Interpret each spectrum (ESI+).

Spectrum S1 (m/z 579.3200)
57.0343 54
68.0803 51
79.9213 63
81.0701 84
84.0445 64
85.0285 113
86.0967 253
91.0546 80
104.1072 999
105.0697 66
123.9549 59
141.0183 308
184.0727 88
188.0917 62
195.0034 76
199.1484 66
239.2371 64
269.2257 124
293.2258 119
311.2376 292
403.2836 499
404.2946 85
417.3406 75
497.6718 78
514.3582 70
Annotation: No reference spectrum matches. No formula scored well. By mass alone: 105.0697 C8H9+, 104.1072 C5H14NO+, 91.0546 C7H7+, 86.0967 C5H12N+, 85.0285 C4H5O2+, 84.0445 C4H6NO+, 81.0701 C6H9+. RT 6.4 min.

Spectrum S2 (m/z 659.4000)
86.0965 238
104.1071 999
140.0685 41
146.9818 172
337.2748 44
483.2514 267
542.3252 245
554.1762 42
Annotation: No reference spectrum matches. No formula scored well. By mass alone: 104.1071 C5H14NO+, 86.0965 C5H12N+. RT 6.0 min.

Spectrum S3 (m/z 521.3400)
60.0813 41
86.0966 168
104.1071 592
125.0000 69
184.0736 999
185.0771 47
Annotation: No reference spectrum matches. No formula scored well. By mass alone: 104.1071 C5H14NO+, 86.0966 C5H12N+. RT 6.7 min.

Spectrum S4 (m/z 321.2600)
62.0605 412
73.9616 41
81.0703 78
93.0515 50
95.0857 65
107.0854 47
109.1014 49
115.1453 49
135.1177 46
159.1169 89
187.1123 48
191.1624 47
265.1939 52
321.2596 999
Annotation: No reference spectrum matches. No formula scored well. By mass alone: 109.1014 C8H13+, 107.0854 C8H11+, 95.0857 C7H11+, 81.0703 C6H9+, 62.0605 C2H8NO+. RT 6.6 min.

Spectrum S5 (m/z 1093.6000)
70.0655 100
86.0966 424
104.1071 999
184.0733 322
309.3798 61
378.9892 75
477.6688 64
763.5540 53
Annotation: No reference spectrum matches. No formula scored well. By mass alone: 104.1071 C5H14NO+, 86.0966 C5H12N+, 70.0655 C4H8N+. RT 6.0 min.

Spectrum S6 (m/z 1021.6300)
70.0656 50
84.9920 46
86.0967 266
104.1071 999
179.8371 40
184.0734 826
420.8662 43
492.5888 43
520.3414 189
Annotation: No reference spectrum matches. No formula scored well. By mass alone: 104.1071 C5H14NO+, 86.0967 C5H12N+, 70.0656 C4H8N+. RT 6.0 min.

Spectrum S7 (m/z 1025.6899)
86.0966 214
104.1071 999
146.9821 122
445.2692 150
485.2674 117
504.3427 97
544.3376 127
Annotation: Ion formula probably C52H103N2O13P2+. This ion alone may not settle the call. RT 6.4 min.
Fragment ions: 86.0966 C5H12N+; 104.1071 C5H14NO+

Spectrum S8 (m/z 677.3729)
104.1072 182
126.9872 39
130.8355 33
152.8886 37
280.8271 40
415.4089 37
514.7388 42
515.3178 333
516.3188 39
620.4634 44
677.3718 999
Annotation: Ion formula probably C31H58NaO14+. RT 6.1 min.

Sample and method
Organism: Mus musculus
MS platform: Q Exactive
Study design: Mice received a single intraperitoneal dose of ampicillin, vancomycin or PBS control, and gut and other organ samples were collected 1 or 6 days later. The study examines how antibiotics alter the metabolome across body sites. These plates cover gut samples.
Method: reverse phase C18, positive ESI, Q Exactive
Extract: methanol-water (1:1)
Study: ABX 3D Mouse Plates 1-16
